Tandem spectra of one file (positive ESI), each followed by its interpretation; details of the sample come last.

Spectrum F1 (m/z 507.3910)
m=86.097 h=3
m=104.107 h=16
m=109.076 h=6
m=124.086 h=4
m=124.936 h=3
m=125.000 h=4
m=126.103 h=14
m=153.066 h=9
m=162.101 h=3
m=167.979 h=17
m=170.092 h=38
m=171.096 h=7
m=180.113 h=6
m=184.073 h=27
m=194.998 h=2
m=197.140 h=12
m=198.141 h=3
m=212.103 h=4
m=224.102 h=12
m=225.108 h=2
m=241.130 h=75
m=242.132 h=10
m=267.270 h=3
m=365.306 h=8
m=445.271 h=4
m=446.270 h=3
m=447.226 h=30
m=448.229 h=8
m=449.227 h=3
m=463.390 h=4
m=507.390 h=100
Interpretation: Small ions: 170.092 C7H12N3O2+, 153.066 C7H9N2O2+, 109.076 C6H9N2+, 104.107 C5H14NO+. Often a marker: 104.107 (choline); isomers are possible. Formula: undetermined. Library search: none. Retention 7.3 min.

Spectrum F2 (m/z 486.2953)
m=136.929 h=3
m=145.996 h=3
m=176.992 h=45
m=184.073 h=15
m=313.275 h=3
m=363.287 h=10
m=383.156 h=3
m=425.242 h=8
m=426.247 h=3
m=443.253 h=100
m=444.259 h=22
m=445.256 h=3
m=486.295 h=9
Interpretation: Probably LPE O-18:2, C23H46NO6P, as [M+Na]+. Retention 7.3 min.
Peaks:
- 486.295: precursor
- 443.253: C21H41NaO6P+ (loss of C2H5N)
- 425.242: C21H39NaO5P+ (loss of C2H7NO)
- 363.287: C21H40NaO3+ (loss of C2H6NO3P)
- 176.992: C3H7NaO5P+

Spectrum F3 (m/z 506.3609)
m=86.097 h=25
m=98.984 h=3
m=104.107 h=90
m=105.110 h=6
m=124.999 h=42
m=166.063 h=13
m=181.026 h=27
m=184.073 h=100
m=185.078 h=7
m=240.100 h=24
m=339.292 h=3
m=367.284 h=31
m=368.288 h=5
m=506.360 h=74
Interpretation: Tentatively the lipid LPC O-18:2 (C26H52NO6P, [M+H]+). Retention 7.4 min.
Peaks:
- 506.360: precursor
- 240.100: C8H19NO5P+
- 184.073: C5H15NO4P+
- 181.026: C5H10O5P+
- 166.063: C5H13NO3P+
- 124.999: C2H6O4P+
- 104.107: C5H14NO+
- 86.097: C5H12N+

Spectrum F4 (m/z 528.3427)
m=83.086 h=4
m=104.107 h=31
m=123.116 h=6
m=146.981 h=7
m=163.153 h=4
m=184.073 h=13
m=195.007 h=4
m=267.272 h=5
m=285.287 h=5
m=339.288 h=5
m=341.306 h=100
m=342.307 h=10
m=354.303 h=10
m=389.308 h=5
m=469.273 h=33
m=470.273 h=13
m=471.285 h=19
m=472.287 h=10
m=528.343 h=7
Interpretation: Probably LPC O-18:2, C26H52NO6P, as [M+Na]+. Retention 7.4 min.
Peaks:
- 528.343: precursor
- 471.285: C23H45NaO6P+ (loss of C3H7N)
- 341.306: C24H39N+•
- 339.288: C21H39O3+ (loss of C5H13NNaO3P)
- 146.981: C2H5NaO4P+
- 123.116: C9H15+
- 104.107: C5H14NO+
- 83.086: C6H11+

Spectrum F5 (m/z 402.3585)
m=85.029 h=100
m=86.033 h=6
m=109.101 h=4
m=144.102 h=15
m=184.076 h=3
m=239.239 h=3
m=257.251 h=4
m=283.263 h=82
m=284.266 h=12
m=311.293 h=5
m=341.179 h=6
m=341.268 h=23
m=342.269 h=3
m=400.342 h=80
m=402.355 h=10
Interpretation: Tentatively 2-hexadecanoyloxyethyl-bis(2-hydroxyethyl)-methylazanium, CCCCCCCCCCCCCCCC(=O)OCC[N+](C)(CCO)CCO or a related isomer (C23H48NO4, [M]+). This scan alone may not settle the call. Retention 7.4 min.
Peaks:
- 402.355: precursor
- 283.263: C18H35O2+ (loss of C5H13NO2)
- 144.102: C7H14NO2+
- 109.101: C8H13+
- 85.029: C4H5O2+
Structure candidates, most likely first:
- 2-hexadecanoyloxyethyl-bis(2-hydroxyethyl)-methylazanium, CCCCCCCCCCCCCCCC(=O)OCC[N+](C)(CCO)CCO as [M]+, p=64%
- 2-[2-[2-(methylamino)ethoxy]ethoxy]ethyl hexadecanoate, CCCCCCCCCCCCCCCC(=O)OCCOCCOCCNC as [M+H]+, p=3%
- something else, p=33%

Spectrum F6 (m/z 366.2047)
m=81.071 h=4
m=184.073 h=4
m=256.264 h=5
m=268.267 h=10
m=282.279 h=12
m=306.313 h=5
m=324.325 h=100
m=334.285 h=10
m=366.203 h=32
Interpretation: Composition C21H29NNaO3+; not identified further. This ion alone may not settle the call. Much of the strong signal is not assigned to this ion. Retention 7.5 min.

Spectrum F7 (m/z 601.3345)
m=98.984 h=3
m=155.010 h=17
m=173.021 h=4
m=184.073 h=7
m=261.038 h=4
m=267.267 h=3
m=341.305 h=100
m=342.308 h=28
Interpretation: Probably LPI 18:0, C27H53O12P, as [M+H]+. Retention 7.5 min.
Peaks:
- 341.305: C21H41O3+
- 155.010: C3H8O5P+

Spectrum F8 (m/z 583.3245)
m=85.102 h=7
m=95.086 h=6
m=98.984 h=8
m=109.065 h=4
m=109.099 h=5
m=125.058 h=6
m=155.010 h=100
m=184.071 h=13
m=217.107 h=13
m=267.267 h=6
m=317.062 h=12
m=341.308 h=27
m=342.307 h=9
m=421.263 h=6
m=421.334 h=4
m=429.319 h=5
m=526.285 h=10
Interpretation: Probably LPI 18:0, C27H53O12P, as [M+H-H2O]+. Retention 7.5 min.
Peaks:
- 429.319: C24H45O6+ (loss of C3H7O5P)
- 317.062: C9H18O10P+
- 217.107: C10H17O5+
- 155.010: C3H8O5P+
- 109.065: C7H9O+
- 98.984: H4O4P+
- 95.086: C7H11+
- 85.102: C6H13+

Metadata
Source given for the study: food metagenome
Mass spectrometer: maXis
Extract: ethanol
Method: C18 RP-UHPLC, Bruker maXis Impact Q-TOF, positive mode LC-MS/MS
Material: food and beverage
Study: Global Foodomics dataset 3500
Repository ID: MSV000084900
